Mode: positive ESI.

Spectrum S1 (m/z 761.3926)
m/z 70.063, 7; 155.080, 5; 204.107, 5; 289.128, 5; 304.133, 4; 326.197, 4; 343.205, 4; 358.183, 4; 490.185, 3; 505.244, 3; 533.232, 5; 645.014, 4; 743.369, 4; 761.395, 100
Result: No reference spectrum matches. No formula scored well. Fragments with one fitting formula: 70.063 C4H8N+. Commonly read as 70.063 (proline immonium), though other structures fit. tR 1.7 min.

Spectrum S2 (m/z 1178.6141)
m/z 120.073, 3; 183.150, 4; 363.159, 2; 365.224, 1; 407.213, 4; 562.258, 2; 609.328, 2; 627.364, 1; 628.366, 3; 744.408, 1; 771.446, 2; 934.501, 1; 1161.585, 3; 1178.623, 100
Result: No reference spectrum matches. No formula scored well. Mass differences fit NH3 to 1161.585. tR 2.0 min.

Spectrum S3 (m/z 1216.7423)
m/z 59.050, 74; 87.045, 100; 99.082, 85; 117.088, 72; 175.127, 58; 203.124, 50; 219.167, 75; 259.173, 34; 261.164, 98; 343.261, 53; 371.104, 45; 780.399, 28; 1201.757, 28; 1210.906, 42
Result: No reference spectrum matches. No formula scored well. Fragments with one fitting formula: 87.045 C4H7O2+, 59.050 C3H7O+. tR 3.4 min.

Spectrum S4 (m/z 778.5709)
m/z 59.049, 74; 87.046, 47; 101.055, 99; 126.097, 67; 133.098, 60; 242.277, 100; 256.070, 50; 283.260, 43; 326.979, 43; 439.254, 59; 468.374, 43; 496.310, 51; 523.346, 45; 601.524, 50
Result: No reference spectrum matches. No formula scored well. Fragments with one fitting formula: 59.049 C3H7O+. tR 3.5 min.

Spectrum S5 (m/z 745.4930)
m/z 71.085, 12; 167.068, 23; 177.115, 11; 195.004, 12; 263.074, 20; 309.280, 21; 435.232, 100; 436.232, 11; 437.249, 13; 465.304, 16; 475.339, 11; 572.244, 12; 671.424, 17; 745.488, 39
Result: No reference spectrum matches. No formula scored well. Fragments with one fitting formula: 71.085 C5H11+. tR 3.5 min.

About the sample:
Organism: Antarctic bacteria
Mass spectrometer: Agilent QTOF
Study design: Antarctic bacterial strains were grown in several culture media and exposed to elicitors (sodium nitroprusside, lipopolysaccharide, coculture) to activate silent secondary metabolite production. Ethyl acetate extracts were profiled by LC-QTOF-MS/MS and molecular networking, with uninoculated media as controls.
Medium: SBD
Treatment: untreated control
Data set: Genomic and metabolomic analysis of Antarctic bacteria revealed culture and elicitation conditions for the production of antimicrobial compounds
